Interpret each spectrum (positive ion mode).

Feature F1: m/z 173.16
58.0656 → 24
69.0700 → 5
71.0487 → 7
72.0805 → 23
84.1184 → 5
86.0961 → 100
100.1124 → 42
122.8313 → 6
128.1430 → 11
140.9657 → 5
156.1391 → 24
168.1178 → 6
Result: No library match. No confident formula. Elutes at 904 s.

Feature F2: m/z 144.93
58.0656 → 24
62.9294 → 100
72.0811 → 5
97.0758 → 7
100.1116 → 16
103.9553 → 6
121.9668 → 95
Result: Reads as inorganic or metal-containing ion. Elutes at 905 s.

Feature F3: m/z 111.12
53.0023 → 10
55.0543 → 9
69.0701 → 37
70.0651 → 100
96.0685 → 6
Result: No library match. No confident formula. Elutes at 904 s.

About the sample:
Organism or sample type: Homo sapiens
Instrument: Q Exactive
Study design: Spot urine samples from patients in a resistant hypertension study were profiled by LC-MS/MS to validate screening for antihypertensive drugs and to annotate endogenous molecular families. The samples are observational with no intervention group; a pooled sample is also included.
Extract: chloroform/methanol/water (1:3:1)
Material: urine
Method: pHILIC, Q Exactive, positive mode MS/MS
Clinical group: resistant hypertension patients
Smoking: ExSmoker
Study: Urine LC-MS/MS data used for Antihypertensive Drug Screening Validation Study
